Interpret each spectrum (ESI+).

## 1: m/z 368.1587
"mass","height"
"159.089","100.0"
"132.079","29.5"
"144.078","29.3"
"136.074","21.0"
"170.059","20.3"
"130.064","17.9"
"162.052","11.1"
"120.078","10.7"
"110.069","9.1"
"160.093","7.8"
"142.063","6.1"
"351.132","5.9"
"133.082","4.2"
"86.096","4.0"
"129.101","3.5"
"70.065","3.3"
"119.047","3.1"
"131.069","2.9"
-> [M+H]+ of C20H21N3O4; a weak lead is Tryptophyltyrosine, NC(Cc1c[nH]c2ccccc12)C(=O)NC(Cc1ccc(O)cc1)C(=O)O or something close to it. RT 170 s.
Ranked candidates for C20H21N3O4 [M+H]+: Tryptophyltyrosine, NC(Cc1c[nH]c2ccccc12)C(=O)NC(Cc1ccc(O)cc1)C(=O)O, p=0.69; YW dipeptide, NC(Cc1ccc(O)cc1)C(=O)NC(Cc1c[nH]c2ccccc12)C(=O)O, p=0.04; other, p=0.27
Annotated peaks: 351.132 C20H19N2O4+; 170.059 C11H8NO+; 162.052 C9H8NO2+; 159.089 C10H11N2+; 144.078 C10H10N+; 142.063 C10H8N+; 132.079 C9H10N+; 130.064 C9H8N+; 110.069 C5H8N3+

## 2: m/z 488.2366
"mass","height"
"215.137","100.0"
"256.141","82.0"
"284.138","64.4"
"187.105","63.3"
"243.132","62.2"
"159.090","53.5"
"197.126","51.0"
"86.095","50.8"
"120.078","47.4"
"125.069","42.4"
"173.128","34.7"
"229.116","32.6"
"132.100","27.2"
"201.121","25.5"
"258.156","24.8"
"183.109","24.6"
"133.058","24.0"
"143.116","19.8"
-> Fragments with one fitting formula: 86.095 C5H12N+. Possible markers: 86.095 (leucine or isoleucine immonium). No confident formula. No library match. RT 172 s.

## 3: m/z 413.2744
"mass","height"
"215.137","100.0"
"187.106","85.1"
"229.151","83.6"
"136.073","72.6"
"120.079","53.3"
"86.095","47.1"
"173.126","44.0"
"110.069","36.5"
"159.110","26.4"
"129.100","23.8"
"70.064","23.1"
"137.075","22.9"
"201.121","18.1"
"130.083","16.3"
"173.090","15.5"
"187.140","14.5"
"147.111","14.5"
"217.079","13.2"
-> Tentative composition C20H37N4O5+. RT 172 s.
Annotated peaks: 229.151 C11H21N2O3+; 217.079 C8H13N2O5+; 215.137 C10H19N2O3+; 201.121 C9H17N2O3+; 187.106 C8H15N2O3+; 173.126 C8H17N2O2+; 173.090 C7H13N2O3+; 159.110 C7H15N2O2+; 147.111 C6H15N2O2+; 129.100 C6H13N2O+; 110.069 C5H8N3+; 86.095 C5H12N+; 70.064 C4H8N+

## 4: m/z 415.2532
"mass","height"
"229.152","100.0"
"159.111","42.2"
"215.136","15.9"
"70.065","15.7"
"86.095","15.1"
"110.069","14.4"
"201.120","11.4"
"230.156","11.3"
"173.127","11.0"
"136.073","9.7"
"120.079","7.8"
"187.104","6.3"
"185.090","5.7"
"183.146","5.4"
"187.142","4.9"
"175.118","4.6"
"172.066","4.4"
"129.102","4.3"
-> [M+H]+ of C19H34N4O6; a weak lead is CCC(C)C(NC(=O)C1CCCN1C(=O)C(NC(=O)C(N)CO)C(C)C)C(=O)O or something close to it. RT 173 s.
Ranked candidates for C19H34N4O6 [M+H]+: CCC(C)C(NC(=O)C1CCCN1C(=O)C(NC(=O)C(N)CO)C(C)C)C(=O)O, p=0.26; CC(C)CC(NC(=O)C1CCCN1C(=O)C(NC(=O)C(N)CO)C(C)C)C(=O)O (in silico), p=0.06; other, p=0.68
Annotated peaks: 229.152 C11H21N2O3+; 215.136 C10H19N2O3+; 201.120 C9H17N2O3+; 187.142 C9H19N2O2+; 187.104 C8H15N2O3+; 185.090 C8H13N2O3+; 183.146 C10H19N2O+; 173.127 C8H17N2O2+; 159.111 C7H15N2O2+; 129.102 C6H13N2O+; 110.069 C5H8N3+; 86.095 C5H12N+; 70.065 C4H8N+

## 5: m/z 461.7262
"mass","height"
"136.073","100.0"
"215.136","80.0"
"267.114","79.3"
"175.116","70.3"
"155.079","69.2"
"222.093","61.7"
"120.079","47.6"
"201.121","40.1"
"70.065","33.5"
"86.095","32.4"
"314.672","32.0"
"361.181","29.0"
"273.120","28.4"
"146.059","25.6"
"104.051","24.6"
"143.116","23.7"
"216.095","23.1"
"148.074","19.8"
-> Fragments with one fitting formula: 86.095 C5H12N+, 70.065 C4H8N+. Possible markers: 86.095 (leucine or isoleucine immonium), 70.065 (proline immonium). No confident formula. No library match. RT 173 s.

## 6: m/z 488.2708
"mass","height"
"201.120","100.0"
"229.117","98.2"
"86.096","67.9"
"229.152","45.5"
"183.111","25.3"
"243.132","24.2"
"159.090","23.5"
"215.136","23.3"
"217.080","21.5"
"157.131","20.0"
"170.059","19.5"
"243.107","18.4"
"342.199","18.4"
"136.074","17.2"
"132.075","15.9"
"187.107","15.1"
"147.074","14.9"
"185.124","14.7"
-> Tentative composition C21H38N5O8+. RT 175 s.
Annotated peaks: 342.199 C16H28N3O5+; 243.132 C11H19N2O4+; 229.152 C11H21N2O3+; 229.117 C10H17N2O4+; 217.080 C8H13N2O5+; 215.136 C10H19N2O3+; 201.120 C9H17N2O3+; 187.107 C8H15N2O3+; 183.111 C9H15N2O2+; 170.059 C11H8NO+; 159.090 C10H11N2+; 157.131 C8H17N2O+; 147.074 C5H11N2O3+; 132.075 C4H10N3O2+; 86.096 C5H12N+

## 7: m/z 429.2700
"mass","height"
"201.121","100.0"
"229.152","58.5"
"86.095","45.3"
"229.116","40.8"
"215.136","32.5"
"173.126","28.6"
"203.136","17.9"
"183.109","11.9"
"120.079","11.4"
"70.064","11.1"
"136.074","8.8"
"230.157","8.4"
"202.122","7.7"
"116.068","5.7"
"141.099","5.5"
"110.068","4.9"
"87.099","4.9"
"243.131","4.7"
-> Tentative composition C20H37N4O6+. RT 176 s.
Annotated peaks: 243.131 C11H19N2O4+; 229.152 C11H21N2O3+; 229.116 C10H17N2O4+; 215.136 C10H19N2O3+; 203.136 C9H19N2O3+; 201.121 C9H17N2O3+; 183.109 C9H15N2O2+; 173.126 C8H17N2O2+; 141.099 C7H13N2O+; 116.068 C5H10NO2+; 86.095 C5H12N+; 70.064 C4H8N+

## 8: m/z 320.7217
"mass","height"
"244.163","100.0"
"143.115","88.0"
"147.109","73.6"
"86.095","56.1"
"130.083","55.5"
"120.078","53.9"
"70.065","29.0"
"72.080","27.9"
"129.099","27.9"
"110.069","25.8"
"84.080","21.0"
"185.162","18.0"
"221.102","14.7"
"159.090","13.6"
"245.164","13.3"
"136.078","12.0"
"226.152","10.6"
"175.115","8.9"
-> Fragments with one fitting formula: 86.095 C5H12N+, 84.080 C5H10N+, 72.080 C4H10N+, 70.065 C4H8N+. Possible markers: 86.095 (leucine or isoleucine immonium), 84.080 (lysine or pipecolate immonium), 70.065 (proline immonium). No confident formula. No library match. RT 178 s.

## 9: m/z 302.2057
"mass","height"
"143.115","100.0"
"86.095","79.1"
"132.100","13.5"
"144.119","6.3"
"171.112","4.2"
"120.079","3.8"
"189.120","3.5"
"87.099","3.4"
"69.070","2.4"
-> [M+H]+ of C14H27N3O4; a weak lead is Gly-Leu-Ile, CCC(C)C(NC(=O)C(CC(C)C)NC(=O)CN)C(=O)O or something close to it. RT 181 s.
Ranked candidates for C14H27N3O4 [M+H]+: Gly-Ile-Ile, CCC(C)C(NC(=O)C(NC(=O)CN)C(C)CC)C(=O)O, p=0.17; Gly-Leu-Ile, CCC(C)C(NC(=O)C(CC(C)C)NC(=O)CN)C(=O)O, p=0.05; Gly-Ile-Leu, CCC(C)C(NC(=O)CN)C(=O)NC(CC(C)C)C(=O)O, p=0.04; other, p=0.74
Annotated peaks: 171.112 C8H15N2O2+; 143.115 C7H15N2O+; 132.100 C6H14NO2+; 86.095 C5H12N+

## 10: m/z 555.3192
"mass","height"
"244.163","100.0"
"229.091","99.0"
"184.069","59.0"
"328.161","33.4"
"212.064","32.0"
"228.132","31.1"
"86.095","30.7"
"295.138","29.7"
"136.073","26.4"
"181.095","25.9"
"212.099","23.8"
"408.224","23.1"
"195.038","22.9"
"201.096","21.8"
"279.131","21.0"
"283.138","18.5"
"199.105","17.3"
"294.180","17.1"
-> Fragments with one fitting formula: 86.095 C5H12N+. Possible markers: 86.095 (leucine or isoleucine immonium). No confident formula. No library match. RT 186 s.

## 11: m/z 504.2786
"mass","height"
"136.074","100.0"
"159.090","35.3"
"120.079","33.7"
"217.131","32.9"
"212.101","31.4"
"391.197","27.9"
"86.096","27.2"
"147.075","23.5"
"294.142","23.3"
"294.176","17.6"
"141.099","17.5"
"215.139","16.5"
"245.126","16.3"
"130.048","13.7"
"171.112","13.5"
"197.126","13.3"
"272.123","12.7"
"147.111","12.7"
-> C25H38N5O6+; most likely C25H37N5O6 as [M+H]+. No structure assigned. This scan alone may not settle the call. RT 192 s.
Annotated peaks: 391.197 C24H27N2O3+; 294.142 C14H20N3O4+; 245.126 C14H17N2O2+; 217.131 C13H17N2O+; 212.101 C9H14N3O3+; 197.126 C10H17N2O2+; 171.112 C8H15N2O2+; 159.090 C10H11N2+; 147.111 C6H15N2O2+; 147.075 C5H11N2O3+; 130.048 C5H8NO3+; 86.096 C5H12N+

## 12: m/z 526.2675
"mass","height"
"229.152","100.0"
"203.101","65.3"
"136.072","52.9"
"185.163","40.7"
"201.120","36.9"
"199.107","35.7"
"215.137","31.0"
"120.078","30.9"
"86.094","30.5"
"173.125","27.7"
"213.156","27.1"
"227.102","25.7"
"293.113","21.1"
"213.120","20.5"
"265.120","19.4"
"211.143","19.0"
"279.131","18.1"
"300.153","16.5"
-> No confident formula. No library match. RT 193 s.

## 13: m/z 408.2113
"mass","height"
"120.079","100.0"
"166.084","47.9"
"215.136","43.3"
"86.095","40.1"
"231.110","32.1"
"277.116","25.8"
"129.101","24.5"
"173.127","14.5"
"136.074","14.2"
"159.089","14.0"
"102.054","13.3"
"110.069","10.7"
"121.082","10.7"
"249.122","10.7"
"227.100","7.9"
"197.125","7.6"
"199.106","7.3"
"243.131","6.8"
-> C20H30N3O6+; most likely C20H29N3O6 as [M+H]+. No structure assigned. RT 197 s.
Ranked candidates for C20H29N3O6 [M+H]+: Ile-Glu-Phe, CCC(C)C(N)C(=O)NC(CCC(=O)O)C(=O)NC(Cc1ccccc1)C(=O)O, p=0.17; Leu-Glu-Phe, CC(C)CC(N)C(=O)NC(CCC(=O)O)C(=O)NC(Cc1ccccc1)C(=O)O, p=0.13; other, p=0.70
Annotated peaks: 277.116 C14H17N2O4+; 249.122 C13H17N2O3+; 243.131 C11H19N2O4+; 231.110 C13H15N2O2+; 227.100 C10H15N2O4+; 215.136 C10H19N2O3+; 199.106 C9H15N2O3+; 197.125 C10H17N2O2+; 173.127 C8H17N2O2+; 166.084 C9H12NO2+; 159.089 C10H11N2+; 129.101 C6H13N2O+; 110.069 C5H8N3+; 102.054 C4H8NO2+; 86.095 C5H12N+

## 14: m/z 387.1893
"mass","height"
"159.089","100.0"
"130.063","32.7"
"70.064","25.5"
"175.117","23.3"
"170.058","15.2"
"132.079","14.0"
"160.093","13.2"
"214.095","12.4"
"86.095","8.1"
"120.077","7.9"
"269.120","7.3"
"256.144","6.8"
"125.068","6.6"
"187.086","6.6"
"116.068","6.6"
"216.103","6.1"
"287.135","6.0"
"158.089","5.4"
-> Fragments with one fitting formula: 116.068 C5H10NO2+, 86.095 C5H12N+, 70.064 C4H8N+. Possible markers: 70.064 (proline immonium). No confident formula. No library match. RT 199 s.

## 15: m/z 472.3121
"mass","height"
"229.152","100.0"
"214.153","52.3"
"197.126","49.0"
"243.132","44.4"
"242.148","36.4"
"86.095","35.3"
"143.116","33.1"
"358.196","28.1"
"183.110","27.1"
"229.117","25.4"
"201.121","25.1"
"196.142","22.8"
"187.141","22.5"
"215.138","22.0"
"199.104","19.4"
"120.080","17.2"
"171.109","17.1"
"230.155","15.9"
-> Fragments with one fitting formula: 86.095 C5H12N+. Possible markers: 86.095 (leucine or isoleucine immonium). No confident formula. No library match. RT 200 s.

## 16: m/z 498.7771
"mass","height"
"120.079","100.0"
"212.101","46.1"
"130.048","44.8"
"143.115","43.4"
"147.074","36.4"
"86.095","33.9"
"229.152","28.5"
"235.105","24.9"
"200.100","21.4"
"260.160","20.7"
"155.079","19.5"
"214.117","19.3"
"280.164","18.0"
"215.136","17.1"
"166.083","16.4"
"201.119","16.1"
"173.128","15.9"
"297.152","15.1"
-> Fragments with one fitting formula: 130.048 C5H8NO3+, 86.095 C5H12N+. Possible markers: 86.095 (leucine or isoleucine immonium). No confident formula. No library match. RT 201 s.

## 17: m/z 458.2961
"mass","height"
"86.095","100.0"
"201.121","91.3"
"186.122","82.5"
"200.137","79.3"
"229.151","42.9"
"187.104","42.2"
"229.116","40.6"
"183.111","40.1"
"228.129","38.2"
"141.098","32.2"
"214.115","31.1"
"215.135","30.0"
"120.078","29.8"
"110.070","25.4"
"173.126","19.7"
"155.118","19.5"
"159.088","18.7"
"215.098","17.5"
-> C21H40N5O6+; most likely C21H39N5O6 as [M+H]+. No structure assigned. RT 201 s.
Annotated peaks: 229.151 C11H21N2O3+; 229.116 C10H17N2O4+; 228.129 C5H18N5O5+; 215.098 C4H15N4O6+; 214.115 C9H16N3O3+; 201.121 C9H17N2O3+; 200.137 C9H18N3O2+; 186.122 C8H16N3O2+; 183.111 C9H15N2O2+; 173.126 C8H17N2O2+; 110.070 C5H8N3+; 86.095 C5H12N+

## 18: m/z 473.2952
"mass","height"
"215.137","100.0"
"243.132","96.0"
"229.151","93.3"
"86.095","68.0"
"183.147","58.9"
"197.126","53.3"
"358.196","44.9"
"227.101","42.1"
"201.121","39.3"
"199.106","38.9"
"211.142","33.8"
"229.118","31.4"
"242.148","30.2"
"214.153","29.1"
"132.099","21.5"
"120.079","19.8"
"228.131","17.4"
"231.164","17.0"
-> C22H41N4O7+; most likely C22H40N4O7 as [M+H]+. No structure assigned. RT 203 s.
Annotated peaks: 243.132 C11H19N2O4+; 242.148 C11H20N3O3+; 229.151 C11H21N2O3+; 228.131 C10H18N3O3+; 227.101 C10H15N2O4+; 215.137 C10H19N2O3+; 214.153 C10H20N3O2+; 211.142 C11H19N2O2+; 201.121 C9H17N2O3+; 199.106 C9H15N2O3+; 197.126 C10H17N2O2+; 183.147 C10H19N2O+; 86.095 C5H12N+

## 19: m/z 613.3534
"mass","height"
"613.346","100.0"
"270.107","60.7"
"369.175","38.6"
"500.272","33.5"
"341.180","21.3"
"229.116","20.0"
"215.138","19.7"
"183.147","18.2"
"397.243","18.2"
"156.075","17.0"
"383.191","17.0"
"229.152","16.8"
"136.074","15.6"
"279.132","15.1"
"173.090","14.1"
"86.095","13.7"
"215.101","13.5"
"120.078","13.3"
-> Tentative composition C28H49N6O9+. RT 205 s.
Annotated peaks: 613.346 C28H49N6O9+ precursor; 500.272 C27H38N3O6+; 397.243 C19H33N4O5+; 383.191 C17H27N4O6+; 369.175 C16H25N4O6+; 229.152 C11H21N2O3+; 215.138 C10H19N2O3+; 183.147 C10H19N2O+; 173.090 C7H13N2O3+; 156.075 C6H10N3O2+; 86.095 C5H12N+

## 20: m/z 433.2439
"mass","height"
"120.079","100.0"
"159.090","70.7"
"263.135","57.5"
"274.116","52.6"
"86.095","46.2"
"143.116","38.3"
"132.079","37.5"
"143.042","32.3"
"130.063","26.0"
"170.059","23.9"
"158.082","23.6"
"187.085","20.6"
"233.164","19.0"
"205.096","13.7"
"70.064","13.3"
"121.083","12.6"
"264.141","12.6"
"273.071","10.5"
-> Tentative composition C22H33N4O5+. RT 211 s.
Annotated peaks: 274.116 C14H16N3O3+; 263.135 C14H19N2O3+; 233.164 C14H21N2O+; 205.096 C11H13N2O2+; 187.085 C11H11N2O+; 170.059 C11H8NO+; 159.090 C10H11N2+; 143.116 C7H15N2O+; 132.079 C9H10N+; 130.063 C9H8N+; 86.095 C5H12N+; 70.064 C4H8N+

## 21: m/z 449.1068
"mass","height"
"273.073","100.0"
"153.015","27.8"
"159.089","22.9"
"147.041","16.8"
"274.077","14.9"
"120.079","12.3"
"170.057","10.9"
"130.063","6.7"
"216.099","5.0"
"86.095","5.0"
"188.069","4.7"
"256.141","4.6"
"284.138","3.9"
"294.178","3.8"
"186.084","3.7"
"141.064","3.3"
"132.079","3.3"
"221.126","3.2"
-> The ion is C21H21O11+. This scan alone may not settle the call. RT 212 s.
Annotated peaks: 273.073 C15H13O5+; 153.015 C7H5O4+; 147.041 C9H7O2+

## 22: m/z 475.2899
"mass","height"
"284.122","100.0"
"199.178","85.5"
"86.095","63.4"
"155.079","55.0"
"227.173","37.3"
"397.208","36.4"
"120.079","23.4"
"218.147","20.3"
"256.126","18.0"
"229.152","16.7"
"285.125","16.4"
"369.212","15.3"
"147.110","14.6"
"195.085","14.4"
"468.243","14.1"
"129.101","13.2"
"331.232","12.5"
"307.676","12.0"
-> C25H39N4O5+; most likely C25H38N4O5 as [M+H]+. No structure assigned. This scan alone may not settle the call. RT 215 s.
Annotated peaks: 397.208 C23H29N2O4+; 284.122 C12H18N3O5+; 256.126 C11H18N3O4+; 229.152 C11H21N2O3+; 227.173 C12H23N2O2+; 218.147 C9H20N3O3+; 199.178 C11H23N2O+; 195.085 C8H11N4O2+; 155.079 C7H11N2O2+; 147.110 C6H15N2O2+; 129.101 C6H13N2O+; 86.095 C5H12N+

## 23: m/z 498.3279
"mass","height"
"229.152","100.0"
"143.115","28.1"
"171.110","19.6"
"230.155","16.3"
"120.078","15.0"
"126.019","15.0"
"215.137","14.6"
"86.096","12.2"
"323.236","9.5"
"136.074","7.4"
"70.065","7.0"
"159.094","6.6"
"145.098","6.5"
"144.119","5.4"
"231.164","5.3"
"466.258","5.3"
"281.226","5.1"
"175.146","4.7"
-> C24H44N5O6+; most likely C24H43N5O6 as [M+H]+. No structure assigned. RT 219 s.
Annotated peaks: 229.152 C11H21N2O3+; 215.137 C10H19N2O3+; 175.146 C13H19+; 171.110 C8H15N2O2+; 143.115 C7H15N2O+; 86.096 C5H12N+; 70.065 C4H8N+

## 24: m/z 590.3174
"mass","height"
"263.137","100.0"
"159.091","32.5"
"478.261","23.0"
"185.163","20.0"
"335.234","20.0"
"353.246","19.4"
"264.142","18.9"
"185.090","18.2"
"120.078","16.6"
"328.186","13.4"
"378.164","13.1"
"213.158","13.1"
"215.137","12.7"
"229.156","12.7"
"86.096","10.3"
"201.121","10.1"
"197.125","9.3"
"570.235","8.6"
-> Fragments with one fitting formula: 86.096 C5H12N+. No confident formula. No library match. RT 221 s.

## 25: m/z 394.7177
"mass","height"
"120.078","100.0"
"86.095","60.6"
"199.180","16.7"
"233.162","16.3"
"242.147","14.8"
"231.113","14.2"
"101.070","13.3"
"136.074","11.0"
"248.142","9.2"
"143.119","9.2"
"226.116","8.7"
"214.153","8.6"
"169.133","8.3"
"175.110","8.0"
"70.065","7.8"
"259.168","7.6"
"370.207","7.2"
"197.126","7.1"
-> Fragments with one fitting formula: 101.070 C4H9N2O+, 86.095 C5H12N+, 70.065 C4H8N+. Possible markers: 86.095 (leucine or isoleucine immonium). No confident formula. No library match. RT 222 s.

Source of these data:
Organism or sample type: Mus musculus
Acquired on: impact
Study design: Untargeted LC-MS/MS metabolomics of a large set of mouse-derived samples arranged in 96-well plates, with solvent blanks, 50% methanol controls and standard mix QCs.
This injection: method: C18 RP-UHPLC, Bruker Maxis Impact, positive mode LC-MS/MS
Tags: GNPS, Metabolomics, mus musculus
Accession: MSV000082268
